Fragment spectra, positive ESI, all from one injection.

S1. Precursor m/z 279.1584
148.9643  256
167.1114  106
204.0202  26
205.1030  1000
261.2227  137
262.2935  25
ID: Composition C16H23O4+; not identified further. A better scan would help confirm this. Observed at 1387 s.

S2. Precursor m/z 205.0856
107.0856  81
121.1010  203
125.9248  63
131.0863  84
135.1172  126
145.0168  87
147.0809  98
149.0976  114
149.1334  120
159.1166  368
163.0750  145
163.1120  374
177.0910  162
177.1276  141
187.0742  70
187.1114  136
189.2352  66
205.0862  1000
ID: Best ion formula, uncertain: C12H13O3+. A better scan would help confirm this. Observed at 1376 s.

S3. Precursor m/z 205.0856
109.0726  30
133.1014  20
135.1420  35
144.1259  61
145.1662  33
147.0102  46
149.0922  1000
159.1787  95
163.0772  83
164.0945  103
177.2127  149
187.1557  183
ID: Best ion formula, uncertain: C12H13O3+. A better scan would help confirm this. Some main peaks are unassigned, so the spectrum may be mixed. Observed at 1377 s.

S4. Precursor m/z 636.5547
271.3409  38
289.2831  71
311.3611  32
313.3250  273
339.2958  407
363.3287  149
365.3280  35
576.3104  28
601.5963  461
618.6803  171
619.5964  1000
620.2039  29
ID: Best ion formula, uncertain: C39H74NO5+. Some main peaks are unassigned, so the spectrum may be mixed. Observed at 1379 s.

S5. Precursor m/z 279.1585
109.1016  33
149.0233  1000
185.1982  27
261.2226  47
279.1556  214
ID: Tentatively Dibutyl phthalate, CCCCOC(=O)c1ccccc1C(=O)OCCCC or a related isomer (C16H22O4, [M+H]+). (p = 0.52). Observed at 1378 s.
Peak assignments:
- m/z 149.0233 C8H5O3+
- m/z 279.1556 C16H23O4+ precursor
Chance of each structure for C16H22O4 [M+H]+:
- Dibutyl phthalate, CCCCOC(=O)c1ccccc1C(=O)OCCCC, p=52%
- Diisobutyl phthalate, CC(C)COC(=O)c1ccccc1C(=O)OCC(C)C, p=7%
- MEHP, CCCCC(CC)COC(=O)c1ccccc1C(=O)O, p=5%
- not listed, p=36%

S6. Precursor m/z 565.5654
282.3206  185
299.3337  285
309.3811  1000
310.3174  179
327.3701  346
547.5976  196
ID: Composition C36H73N2O2+; not identified further. A better scan would help confirm this. Some main peaks are unassigned, so the spectrum may be mixed. Observed at 1379 s.

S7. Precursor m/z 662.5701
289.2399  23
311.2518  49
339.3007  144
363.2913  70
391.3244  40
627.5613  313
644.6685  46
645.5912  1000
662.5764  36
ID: Reads as inorganic or metal-containing ion. (p = 0.80). Observed at 1382 s.

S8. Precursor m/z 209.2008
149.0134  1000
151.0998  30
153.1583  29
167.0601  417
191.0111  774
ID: Reads as siloxane background ion. A better scan would help confirm this. (p = 0.84). Observed at 1386 s.

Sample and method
Source: Homo sapiens
Acquired on: LTQ Orbitrap Velos
Preparation in this study: Lipids extracted from cell monolayers by chloroform/methanol (MPLEx); lipid phase analysed by LC-MS/MS on an LTQ Orbitrap Velos, positive mode.
Method: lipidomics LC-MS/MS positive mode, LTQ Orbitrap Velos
Material: hepatocarcinoma cell line cells
Extract: chloroform/methanol lipid phase (MPLEx)
Treatment: Ebola virus infection
Time: 0 h
Study: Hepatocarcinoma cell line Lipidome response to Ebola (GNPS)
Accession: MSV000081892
